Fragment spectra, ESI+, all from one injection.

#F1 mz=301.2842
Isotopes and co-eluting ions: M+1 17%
240.2317(100%) C15H30NO+ (loss of C2H7NO)|241.2350(17%)
[M+H]+ of C17H36N2O2; probably lauramidopropyl dimethylamine oxide, CCCCCCCCCCCC(=O)NCCC[N+](C)(C)[O-] or a near isomer. Class: Fatty Acyls. Confidence 0.76. It comes off at 1780 s. CE 15.
Possible structures for C17H36N2O2 [M+H]+ (probability): lauramidopropyl dimethylamine oxide, CCCCCCCCCCCC(=O)NCCC[N+](C)(C)[O-] 0.76 | other 0.24

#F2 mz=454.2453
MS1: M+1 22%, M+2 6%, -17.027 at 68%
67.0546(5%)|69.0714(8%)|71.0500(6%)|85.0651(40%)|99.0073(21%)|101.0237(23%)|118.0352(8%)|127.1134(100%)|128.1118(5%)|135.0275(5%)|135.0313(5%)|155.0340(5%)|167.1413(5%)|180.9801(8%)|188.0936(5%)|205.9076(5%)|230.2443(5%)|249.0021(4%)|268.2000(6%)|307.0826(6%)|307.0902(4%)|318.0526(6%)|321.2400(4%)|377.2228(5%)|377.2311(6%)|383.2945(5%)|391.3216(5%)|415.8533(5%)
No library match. Formula: undetermined. Small ions: 69.0714 C5H9+, 67.0546 C5H7+. It comes off at 1780 s. CE 15.

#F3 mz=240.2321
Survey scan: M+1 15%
57.0697(1%) C4H9+|67.0549(2%) C5H7+|81.0700(3%) C6H9+|85.1026(1%) C6H13+|95.0865(3%) C7H11+|96.0890(1%)|109.1011(2%) C8H13+|143.0860(1%)|155.0856(1%)|165.1642(1%) C12H21+ (loss of C3H9NO)|170.1101(1%)|179.1444(1%)|183.1750(1%) C12H23O+ (loss of C3H7N)|184.1754(1%)|213.1308(1%)|240.2322(100%) C15H30NO+ precursor
Best ion formula, uncertain: C15H30NO+. Confidence 0.82. It comes off at 1780 s. CE 15.

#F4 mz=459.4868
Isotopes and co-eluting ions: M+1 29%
58.0656(2%)|212.2366(3%)|230.2476(100%) C14H32NO+|231.2511(14%)
Best ion formula, uncertain: C28H63N2O2+. Confidence 0.71. It comes off at 1781 s. CE 15.

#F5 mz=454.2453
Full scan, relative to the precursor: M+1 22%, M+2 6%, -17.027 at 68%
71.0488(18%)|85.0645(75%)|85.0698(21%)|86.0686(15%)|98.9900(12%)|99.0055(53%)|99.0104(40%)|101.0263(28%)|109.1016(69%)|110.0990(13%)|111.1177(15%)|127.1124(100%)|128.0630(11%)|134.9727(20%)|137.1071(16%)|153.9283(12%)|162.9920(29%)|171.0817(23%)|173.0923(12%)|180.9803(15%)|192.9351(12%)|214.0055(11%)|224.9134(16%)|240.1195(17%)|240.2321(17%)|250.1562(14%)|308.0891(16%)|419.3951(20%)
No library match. Candidate ion formulas, none certain: C20H42NO6P2+ 0.16. Small ions: 111.1177 C8H15+, 109.1016 C8H13+. It comes off at 1781 s. CE 15.

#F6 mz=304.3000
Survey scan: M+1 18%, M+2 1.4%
58.0654(4%) C3H8N+|59.0316(2%)|73.0916(2%)|91.0548(66%) C7H7+|92.0613(3%)|93.0637(2%)|135.0803(2%)|152.1332(2%)|158.0594(2%)|160.1206(3%)|172.0736(2%)|183.1156(2%)|186.0908(2%)|188.1045(3%)|210.1058(3%)|212.1126(2%)|212.2361(76%) C14H30N+ (loss of C7H8)|213.2413(15%)|215.0859(2%)|235.1121(2%)|240.2356(4%)|241.2323(11%)|242.2368(27%)|298.7749(2%)|304.2994(100%) C21H38N+ precursor
Tentatively Benzododecinium, CCCCCCCCCCCC[N+](C)(C)Cc1ccccc1 or a related isomer (C21H38N, [M]+). This scan alone may not settle the call. Confidence 0.53. It comes off at 1782 s. CE 15.
Possible structures (probability): Benzododecinium, CCCCCCCCCCCC[N+](C)(C)Cc1ccccc1 as [M]+ 0.53 | N-benzyltetradecan-1-amine, CCCCCCCCCCCCCCNCc1ccccc1 as [M+H]+ 0.06 | other 0.41

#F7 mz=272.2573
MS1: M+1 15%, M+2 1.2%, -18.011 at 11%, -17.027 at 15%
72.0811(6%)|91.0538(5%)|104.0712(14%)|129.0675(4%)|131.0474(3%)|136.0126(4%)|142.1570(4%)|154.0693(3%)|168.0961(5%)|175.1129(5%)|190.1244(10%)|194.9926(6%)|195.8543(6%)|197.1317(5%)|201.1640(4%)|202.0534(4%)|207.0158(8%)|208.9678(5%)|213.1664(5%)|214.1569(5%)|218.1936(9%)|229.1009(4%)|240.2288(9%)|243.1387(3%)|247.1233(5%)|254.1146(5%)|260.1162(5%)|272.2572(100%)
Best ion formula, uncertain: C16H34NO2+. It comes off at 1784 s. CE 15.

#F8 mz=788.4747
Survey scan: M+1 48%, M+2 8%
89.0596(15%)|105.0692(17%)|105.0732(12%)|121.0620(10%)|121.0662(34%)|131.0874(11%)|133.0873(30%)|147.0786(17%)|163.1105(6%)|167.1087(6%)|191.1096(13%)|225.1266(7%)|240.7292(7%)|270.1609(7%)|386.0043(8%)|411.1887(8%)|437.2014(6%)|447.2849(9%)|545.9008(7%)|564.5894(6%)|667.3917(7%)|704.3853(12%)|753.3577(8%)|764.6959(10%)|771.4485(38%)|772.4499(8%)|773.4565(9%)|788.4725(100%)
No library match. Formula: undetermined. Losses from the precursor: NH3 to 771.4485. Small ions: 89.0596 C4H9O2+. Possible markers: 89.0596 (polyethylene glycol unit). It comes off at 1784 s. CE 15.

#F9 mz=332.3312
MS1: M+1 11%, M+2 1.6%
55.0541(13%) C4H7+|77.0376(13%) C6H5+|91.0530(48%) C7H7+|105.0690(7%) C8H9+|128.9658(5%)|131.0860(8%) C10H11+|132.1035(11%)|133.0292(6%)|145.1024(6%) C11H13+|151.1132(12%)|159.1227(10%)|166.9874(6%)|183.1163(7%)|185.0959(7%)|186.1026(8%)|190.0868(15%)|205.1031(7%)|211.9455(13%)|227.0777(6%)|240.2683(80%) C16H34N+ (loss of C7H8)|246.1871(12%)|257.0927(7%)|272.1693(11%)|303.1844(7%)|315.6747(11%)|315.7474(10%)|322.2044(11%)|332.3277(100%) C23H42N+ precursor
Tentatively Benzyl-dimethyl-tetradecylammonium, CCCCCCCCCCCCCC[N+](C)(C)Cc1ccccc1 or a related isomer (C23H42N, [M]+). Class: Benzene and substituted derivatives. Confidence 0.56. It comes off at 1786 s. CE 15.
Possible structures (probability): Benzyl-dimethyl-tetradecylammonium, CCCCCCCCCCCCCC[N+](C)(C)Cc1ccccc1 as [M]+ 0.56 | N-benzylhexadecan-1-amine, CCCCCCCCCCCCCCCCNCc1ccccc1 as [M+H]+ 0.09 | Piptamine(antibiotic), CCCCCCCCCCCCCCCN(C)Cc1ccccc1 as [M+H]+ 0.08 | other 0.27

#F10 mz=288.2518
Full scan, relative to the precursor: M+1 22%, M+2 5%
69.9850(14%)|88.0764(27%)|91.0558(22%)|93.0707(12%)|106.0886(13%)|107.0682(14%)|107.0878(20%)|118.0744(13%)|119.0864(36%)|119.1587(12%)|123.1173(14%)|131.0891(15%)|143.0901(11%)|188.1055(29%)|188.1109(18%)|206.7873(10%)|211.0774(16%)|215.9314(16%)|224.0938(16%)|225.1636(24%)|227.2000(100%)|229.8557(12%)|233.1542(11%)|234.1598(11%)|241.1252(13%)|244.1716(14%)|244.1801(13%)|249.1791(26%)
Best ion formula, uncertain: C16H34NO3+. Much of the strong signal is not assigned to this ion. It comes off at 1786 s. CE 15.

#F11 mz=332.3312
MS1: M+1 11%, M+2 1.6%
91.0553(77%) C7H7+|95.0854(28%) C7H11+|99.0422(15%)|109.0996(28%) C8H13+|119.0834(14%) C9H11+|121.0897(11%)|121.1037(17%)|122.0996(24%)|131.0744(23%)|133.0682(11%)|133.1035(19%)|149.1334(8%) C11H17+|154.1452(10%)|161.1867(10%)|171.1150(23%)|207.9456(8%)|219.8089(13%)|225.1681(10%)|227.1952(9%)|228.2047(8%)|240.2682(92%) C16H34N+ (loss of C7H8)|241.2705(18%)|241.2758(14%)|245.0280(21%)|271.2016(15%)|299.1581(16%)|318.2987(10%)|332.3283(100%) C23H42N+ precursor
Tentatively Benzyl-dimethyl-tetradecylammonium, CCCCCCCCCCCCCC[N+](C)(C)Cc1ccccc1 or a related isomer (C23H42N, [M]+). Confidence 0.56. It comes off at 1787 s. CE 15.
Possible structures (probability): Benzyl-dimethyl-tetradecylammonium, CCCCCCCCCCCCCC[N+](C)(C)Cc1ccccc1 as [M]+ 0.56 | N-benzylhexadecan-1-amine, CCCCCCCCCCCCCCCCNCc1ccccc1 as [M+H]+ 0.10 | Piptamine(antibiotic), CCCCCCCCCCCCCCCN(C)Cc1ccccc1 as [M+H]+ 0.09 | other 0.25

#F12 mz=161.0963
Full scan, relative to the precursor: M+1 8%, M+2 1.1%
77.0387(57%) C6H5+ (loss of C5H8O)|91.0539(28%) C7H7+ (loss of C4H6O)|93.0675(15%)|103.0528(10%) C8H7+ (loss of C3H6O)|105.0356(80%)|105.0691(43%) C8H9+ (loss of C3H4O)|105.0732(16%)|114.9121(6%)|117.0705(16%) C9H9+ (loss of C2H4O)|119.0840(9%) C9H11+ (loss of C2H2O)|121.0674(65%)|127.0551(15%) C10H7+ (loss of CH6O)|127.0587(8%)|128.0604(63%)|129.0685(16%) C10H9+ (loss of CH4O)|131.0190(12%)|131.0476(75%) C9H7O+ (loss of C2H6)|132.0505(6%)|132.0587(16%)|133.0255(12%)|133.1036(17%)|139.0563(10%)|145.0647(32%) C10H9O+ (loss of CH4)|146.0739(53%)|161.0954(100%) C11H13O+ precursor
Best ion formula, uncertain: C11H13O+. This scan alone may not settle the call. Confidence 0.79. It comes off at 1787 s. CE 15.

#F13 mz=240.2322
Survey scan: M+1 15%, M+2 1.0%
73.0834(1%)|81.0711(3%) C6H9+|83.0881(1%)|84.0442(1%) C4H6NO+|85.1018(1%) C6H13+|88.8669(1%)|91.0535(1%) C7H7+|95.0844(5%) C7H11+|109.1014(2%) C8H13+|121.8595(1%)|123.1182(1%) C9H15+|134.8489(1%)|155.1490(1%)|162.0897(1%)|183.1753(1%) C12H23O+ (loss of C3H7N)|198.1123(1%)|209.9423(1%)|234.9176(1%)|240.2317(100%) C15H30NO+ precursor
Best ion formula, uncertain: C15H30NO+. May be an in-source fragment. Confidence 0.68. It comes off at 1791 s. CE 15.

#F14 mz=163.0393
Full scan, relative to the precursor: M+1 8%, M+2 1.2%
77.0385(100%) C6H5+ (loss of C3H2O3)|79.0426(45%)|79.0533(30%) C6H7+ (loss of C3O3)|92.0260(46%)|95.0486(28%)|96.9877(23%)|98.9421(59%)|103.0536(29%)|105.0345(87%) C7H5O+ (loss of C2H2O2)|107.0859(43%)|110.0714(30%)|122.0974(31%)|133.0280(74%) C8H5O2+ (loss of CH2O)|135.0446(84%) C8H7O2+ (loss of CO)|139.0718(34%)|163.0377(71%) C9H7O3+ precursor
C9H7O3+; most likely C9H6O3 as [M+H]+. No structure assigned. Confidence 0.83. It comes off at 1791 s. CE 15.
Possible structures for C9H6O3 [M+H]+ (probability): 4-Methylphthalic anhydride, Cc1ccc2c(c1)C(=O)OC2=O 0.17 | 3-hydroxycumarine, O=c1oc2ccccc2cc1O 0.10 | 3-Methylphthalic anhydride, Cc1cccc2c1C(=O)OC2=O 0.06 | other 0.67

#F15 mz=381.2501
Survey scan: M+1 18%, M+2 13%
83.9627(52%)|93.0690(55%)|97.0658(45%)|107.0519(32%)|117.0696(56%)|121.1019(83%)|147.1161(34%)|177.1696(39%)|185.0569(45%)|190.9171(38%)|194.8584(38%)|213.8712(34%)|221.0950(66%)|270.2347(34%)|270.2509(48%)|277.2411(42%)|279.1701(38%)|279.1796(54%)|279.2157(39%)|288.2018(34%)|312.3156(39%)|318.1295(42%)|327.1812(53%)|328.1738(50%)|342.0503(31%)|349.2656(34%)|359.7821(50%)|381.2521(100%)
Composition C19H38KN2O3+; not identified further. This ion alone may not settle the call. It comes off at 1792 s. CE 15.

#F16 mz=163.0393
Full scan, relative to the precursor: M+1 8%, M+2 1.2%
77.0405(30%)|93.0697(17%)|102.0929(38%)|105.0337(100%) C7H5O+ (loss of C2H2O2)|118.0768(28%)|133.0293(29%) C8H5O2+ (loss of CH2O)|135.0446(36%) C8H7O2+ (loss of CO)|147.0466(27%)|150.0217(17%)
Best ion formula, uncertain: C9H7O3+. Confidence 0.84. It comes off at 1792 s. CE 15.
Possible structures for C9H6O3 [M+H]+ (probability): c1cc2cocc2c2c1OCO2 0.08 | 3-hydroxycumarine, O=c1oc2ccccc2cc1O 0.05 | furo[3,4-f][1,3]benzodioxole, c1occ2cc3c(cc12)OCO3 0.05 | other 0.82

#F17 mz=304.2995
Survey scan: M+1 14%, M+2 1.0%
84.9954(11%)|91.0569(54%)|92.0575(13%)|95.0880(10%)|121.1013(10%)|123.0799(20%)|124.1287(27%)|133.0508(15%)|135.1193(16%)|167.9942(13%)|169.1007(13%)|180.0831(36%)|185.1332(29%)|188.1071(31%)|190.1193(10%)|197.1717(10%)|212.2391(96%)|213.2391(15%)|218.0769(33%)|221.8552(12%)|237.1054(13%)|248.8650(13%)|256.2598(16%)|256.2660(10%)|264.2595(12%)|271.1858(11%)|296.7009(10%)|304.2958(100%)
Best ion formula, uncertain: C21H38N+. Much of the strong signal is not assigned to this ion. It comes off at 1793 s. CE 15.

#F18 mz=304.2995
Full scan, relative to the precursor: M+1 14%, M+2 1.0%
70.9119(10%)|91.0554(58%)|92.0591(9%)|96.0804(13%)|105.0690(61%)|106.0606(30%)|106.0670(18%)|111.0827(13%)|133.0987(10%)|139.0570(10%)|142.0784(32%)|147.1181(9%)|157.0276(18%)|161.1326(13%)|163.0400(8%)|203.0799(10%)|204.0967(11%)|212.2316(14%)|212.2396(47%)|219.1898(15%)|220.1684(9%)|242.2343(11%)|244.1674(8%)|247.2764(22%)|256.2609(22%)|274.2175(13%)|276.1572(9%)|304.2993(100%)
Best ion formula, uncertain: C21H38N+. It comes off at 1794 s. CE 15.

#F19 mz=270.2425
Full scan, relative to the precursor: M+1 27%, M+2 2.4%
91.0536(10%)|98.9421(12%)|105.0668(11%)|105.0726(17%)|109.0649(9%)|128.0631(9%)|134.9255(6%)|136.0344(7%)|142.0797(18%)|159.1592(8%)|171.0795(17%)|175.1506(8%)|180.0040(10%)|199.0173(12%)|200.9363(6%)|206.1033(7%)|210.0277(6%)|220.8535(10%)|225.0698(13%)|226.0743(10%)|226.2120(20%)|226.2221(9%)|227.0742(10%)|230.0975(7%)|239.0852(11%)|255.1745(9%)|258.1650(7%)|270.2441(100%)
Best ion formula, uncertain: C16H32NO2+. This scan alone may not settle the call. It comes off at 1794 s. CE 15.

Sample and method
Instrument: Waters SYNAPT G2-S
